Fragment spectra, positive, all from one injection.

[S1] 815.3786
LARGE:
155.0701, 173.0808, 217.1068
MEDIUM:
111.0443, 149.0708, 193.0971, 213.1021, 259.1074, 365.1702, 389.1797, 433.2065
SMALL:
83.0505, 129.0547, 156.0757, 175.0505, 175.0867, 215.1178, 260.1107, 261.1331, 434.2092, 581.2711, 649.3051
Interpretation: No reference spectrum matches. No confident formula. Small ions: 129.0547 C6H9O3+, 111.0443 C6H7O2+. Elutes at 259 s.

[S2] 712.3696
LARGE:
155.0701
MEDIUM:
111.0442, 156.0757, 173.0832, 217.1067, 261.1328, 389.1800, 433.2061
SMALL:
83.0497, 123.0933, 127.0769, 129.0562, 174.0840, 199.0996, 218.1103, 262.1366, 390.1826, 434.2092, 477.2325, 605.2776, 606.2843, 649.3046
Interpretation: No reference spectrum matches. No confident formula. Small ions: 111.0442 C6H7O2+, 83.0497 C5H7O+. Elutes at 252 s.

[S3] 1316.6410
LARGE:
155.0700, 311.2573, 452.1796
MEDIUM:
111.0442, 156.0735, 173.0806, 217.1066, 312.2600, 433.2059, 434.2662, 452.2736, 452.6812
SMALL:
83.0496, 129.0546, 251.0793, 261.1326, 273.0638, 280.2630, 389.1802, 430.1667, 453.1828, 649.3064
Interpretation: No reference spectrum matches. No confident formula. Small ions: 111.0442 C6H7O2+, 83.0496 C5H7O+. Elutes at 333 s.

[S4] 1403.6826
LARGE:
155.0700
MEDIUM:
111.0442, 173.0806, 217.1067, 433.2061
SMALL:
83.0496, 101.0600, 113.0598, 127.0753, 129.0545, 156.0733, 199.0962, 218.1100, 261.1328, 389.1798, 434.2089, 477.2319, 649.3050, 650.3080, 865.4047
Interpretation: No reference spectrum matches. No confident formula. Small ions: 111.0442 C6H7O2+, 83.0496 C5H7O+. Elutes at 332 s.

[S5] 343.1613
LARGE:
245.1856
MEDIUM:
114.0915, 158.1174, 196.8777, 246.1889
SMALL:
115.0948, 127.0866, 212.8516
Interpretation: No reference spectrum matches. No confident formula. Mass differences fit H3PO4 to 245.1856. Small ions: 114.0915 C6H12NO+. Elutes at 21 s.

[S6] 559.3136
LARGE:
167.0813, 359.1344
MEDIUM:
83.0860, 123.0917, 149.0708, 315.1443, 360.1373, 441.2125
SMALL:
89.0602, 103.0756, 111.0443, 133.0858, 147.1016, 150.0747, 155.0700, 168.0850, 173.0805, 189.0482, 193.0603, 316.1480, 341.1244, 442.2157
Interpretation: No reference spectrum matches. No confident formula. Small ions: 123.0917 C7H11N2+, 103.0756 C5H11O2+, 89.0602 C4H9O2+, 83.0860 C6H11+. Elutes at 264 s.

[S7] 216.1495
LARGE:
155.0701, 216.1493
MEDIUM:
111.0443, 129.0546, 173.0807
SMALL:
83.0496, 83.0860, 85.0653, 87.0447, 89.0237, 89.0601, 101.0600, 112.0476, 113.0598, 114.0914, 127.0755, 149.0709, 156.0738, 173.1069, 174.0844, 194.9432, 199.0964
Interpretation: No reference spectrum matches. No confident formula. Elutes at 136 s.

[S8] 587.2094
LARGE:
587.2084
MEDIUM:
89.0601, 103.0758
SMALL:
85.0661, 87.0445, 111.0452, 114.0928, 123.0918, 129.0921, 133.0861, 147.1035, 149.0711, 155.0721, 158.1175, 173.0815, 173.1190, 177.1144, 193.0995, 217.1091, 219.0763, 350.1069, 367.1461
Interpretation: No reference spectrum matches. No confident formula. Small ions: 133.0861 C6H13O3+, 123.0918 C7H11N2+, 103.0758 C5H11O2+, 89.0601 C4H9O2+, 87.0445 C4H7O2+. Often a marker: 133.0861 (polyethylene glycol unit), 89.0601 (polyethylene glycol unit); isomers are possible. Elutes at 260 s.

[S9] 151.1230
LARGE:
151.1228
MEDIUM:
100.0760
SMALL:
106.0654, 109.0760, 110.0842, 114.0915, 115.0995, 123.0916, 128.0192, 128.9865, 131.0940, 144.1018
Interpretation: Ion formula probably C9H15N2+. Elutes at 43 s.

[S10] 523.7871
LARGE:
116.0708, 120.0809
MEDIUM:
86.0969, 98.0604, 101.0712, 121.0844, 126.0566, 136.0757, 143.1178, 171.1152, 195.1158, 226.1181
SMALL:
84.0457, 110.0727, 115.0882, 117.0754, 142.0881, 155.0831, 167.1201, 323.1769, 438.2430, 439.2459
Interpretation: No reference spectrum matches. No confident formula. Small ions: 136.0757 C8H10NO+, 120.0809 C8H10N+, 116.0708 C5H10NO2+, 101.0712 C4H9N2O+, 98.0604 C5H8NO+, 86.0969 C5H12N+. Often a marker: 120.0809 (phenylalanine immonium), 86.0969 (leucine or isoleucine immonium); isomers are possible. Elutes at 180 s.

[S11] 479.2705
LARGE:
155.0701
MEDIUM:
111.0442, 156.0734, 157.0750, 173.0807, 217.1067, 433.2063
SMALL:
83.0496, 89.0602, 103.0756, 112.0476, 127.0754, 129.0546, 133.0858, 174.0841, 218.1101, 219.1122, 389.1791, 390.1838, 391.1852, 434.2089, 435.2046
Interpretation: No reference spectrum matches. No confident formula. Small ions: 111.0442 C6H7O2+, 103.0756 C5H11O2+, 89.0602 C4H9O2+, 83.0496 C5H7O+. Elutes at 252 s.

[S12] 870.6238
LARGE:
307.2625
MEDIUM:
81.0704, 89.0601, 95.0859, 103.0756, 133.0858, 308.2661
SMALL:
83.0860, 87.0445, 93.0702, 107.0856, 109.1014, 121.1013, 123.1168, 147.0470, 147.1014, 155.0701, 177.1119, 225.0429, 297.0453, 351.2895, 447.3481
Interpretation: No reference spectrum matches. No confident formula. Small ions: 109.1014 C8H13+, 103.0756 C5H11O2+, 95.0859 C7H11+, 89.0601 C4H9O2+, 87.0445 C4H7O2+, 81.0704 C6H9+. Often a marker: 89.0601 (polyethylene glycol unit); isomers are possible. Elutes at 453 s.

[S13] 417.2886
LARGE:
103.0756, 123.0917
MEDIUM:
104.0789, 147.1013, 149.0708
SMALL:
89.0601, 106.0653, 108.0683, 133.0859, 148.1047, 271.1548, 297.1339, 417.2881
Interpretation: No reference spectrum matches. Ranked ion formulas (unconfirmed): C20H41N4O3S+ (score 0.38, explains 71%). Small ions: 123.0917 C7H11N2+, 103.0756 C5H11O2+, 89.0601 C4H9O2+. Elutes at 166 s.

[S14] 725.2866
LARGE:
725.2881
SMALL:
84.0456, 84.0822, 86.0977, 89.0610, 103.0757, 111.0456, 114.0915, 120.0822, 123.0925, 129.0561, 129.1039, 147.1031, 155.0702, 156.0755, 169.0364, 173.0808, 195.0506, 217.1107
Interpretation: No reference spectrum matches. No confident formula. Small ions: 123.0925 C7H11N2+, 114.0915 C6H12NO+, 103.0757 C5H11O2+. Elutes at 232 s.

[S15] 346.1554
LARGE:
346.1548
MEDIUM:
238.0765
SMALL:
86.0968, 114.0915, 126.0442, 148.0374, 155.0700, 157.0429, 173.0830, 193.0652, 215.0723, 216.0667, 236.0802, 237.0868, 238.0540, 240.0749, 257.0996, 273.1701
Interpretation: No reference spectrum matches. No confident formula. Small ions: 114.0915 C6H12NO+, 86.0968 C5H12N+. Elutes at 145 s.

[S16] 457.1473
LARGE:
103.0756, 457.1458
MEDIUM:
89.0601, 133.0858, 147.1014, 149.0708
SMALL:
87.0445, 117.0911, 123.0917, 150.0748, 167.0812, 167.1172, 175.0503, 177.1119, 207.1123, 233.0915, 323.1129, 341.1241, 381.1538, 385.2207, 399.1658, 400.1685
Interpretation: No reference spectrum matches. No confident formula. Small ions: 123.0917 C7H11N2+, 117.0911 C6H13O2+, 103.0756 C5H11O2+, 89.0601 C4H9O2+, 87.0445 C4H7O2+. Often a marker: 89.0601 (polyethylene glycol unit); isomers are possible. Elutes at 212 s.

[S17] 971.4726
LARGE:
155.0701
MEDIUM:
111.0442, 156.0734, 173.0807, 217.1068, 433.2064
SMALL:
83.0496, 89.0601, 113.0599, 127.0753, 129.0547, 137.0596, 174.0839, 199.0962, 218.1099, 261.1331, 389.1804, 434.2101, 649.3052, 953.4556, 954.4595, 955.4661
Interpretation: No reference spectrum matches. No confident formula. Small ions: 129.0547 C6H9O3+, 111.0442 C6H7O2+, 83.0496 C5H7O+. Elutes at 329 s.

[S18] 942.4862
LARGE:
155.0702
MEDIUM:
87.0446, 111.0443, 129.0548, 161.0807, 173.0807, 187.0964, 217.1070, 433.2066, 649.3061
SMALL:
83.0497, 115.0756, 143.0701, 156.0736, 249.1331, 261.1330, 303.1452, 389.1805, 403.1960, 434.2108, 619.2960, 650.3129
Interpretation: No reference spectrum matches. No confident formula. Small ions: 129.0548 C6H9O3+, 111.0443 C6H7O2+, 87.0446 C4H7O2+, 83.0497 C5H7O+. Elutes at 314 s.

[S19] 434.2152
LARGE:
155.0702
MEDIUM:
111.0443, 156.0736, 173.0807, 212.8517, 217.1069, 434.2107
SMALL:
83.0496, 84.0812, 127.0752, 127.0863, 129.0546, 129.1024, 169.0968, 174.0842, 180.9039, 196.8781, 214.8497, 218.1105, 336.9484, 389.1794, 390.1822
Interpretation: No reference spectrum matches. No confident formula. Small ions: 129.1024 C6H13N2O+, 111.0443 C6H7O2+, 83.0496 C5H7O+. Elutes at 18 s.

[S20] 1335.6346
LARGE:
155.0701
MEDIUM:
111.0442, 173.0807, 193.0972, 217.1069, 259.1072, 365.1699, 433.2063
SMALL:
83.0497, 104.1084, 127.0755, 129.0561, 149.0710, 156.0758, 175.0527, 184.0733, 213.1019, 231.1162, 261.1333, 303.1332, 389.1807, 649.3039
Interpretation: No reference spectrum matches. No confident formula. Small ions: 127.0755 C7H11O2+, 111.0442 C6H7O2+, 83.0497 C5H7O+. Elutes at 327 s.

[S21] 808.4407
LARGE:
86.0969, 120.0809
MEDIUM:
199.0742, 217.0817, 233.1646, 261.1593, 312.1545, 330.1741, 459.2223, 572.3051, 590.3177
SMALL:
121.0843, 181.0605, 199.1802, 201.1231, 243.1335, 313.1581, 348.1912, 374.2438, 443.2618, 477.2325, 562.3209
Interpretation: C38H62N7O12+; most likely C38H61N7O12 as [M+H]+. No structure assigned. Estimated probability 0.87. Elutes at 206 s.
Peaks: 86.0969 C5H12N+; 120.0809 C8H10N+; 181.0605 C8H9N2O3+; 199.0742 C11H9N3O+•; 199.1802 C11H23N2O+; 201.1231 C9H17N2O3+; 217.0817 C8H13N2O5+; 233.1646 C14H21N2O+; 330.1741 C8H24N7O7+; 374.2438 C21H32N3O3+; 562.3209 C23H44N7O9+; 572.3051 C24H42N7O9+

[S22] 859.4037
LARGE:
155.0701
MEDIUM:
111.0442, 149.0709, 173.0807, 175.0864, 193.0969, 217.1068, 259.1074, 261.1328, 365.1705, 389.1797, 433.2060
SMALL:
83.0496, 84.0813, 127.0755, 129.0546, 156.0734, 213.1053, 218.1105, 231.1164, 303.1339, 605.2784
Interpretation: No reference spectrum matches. No confident formula. Small ions: 111.0442 C6H7O2+, 83.0496 C5H7O+. Elutes at 269 s.

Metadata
Species: Homo sapiens
Instrument: Q Exactive
Preparation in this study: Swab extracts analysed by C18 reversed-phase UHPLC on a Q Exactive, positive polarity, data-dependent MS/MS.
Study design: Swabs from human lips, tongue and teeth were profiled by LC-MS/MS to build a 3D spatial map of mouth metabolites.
Method: C18 RP-UHPLC, Q Exactive, positive mode
Material: mouth swab
Data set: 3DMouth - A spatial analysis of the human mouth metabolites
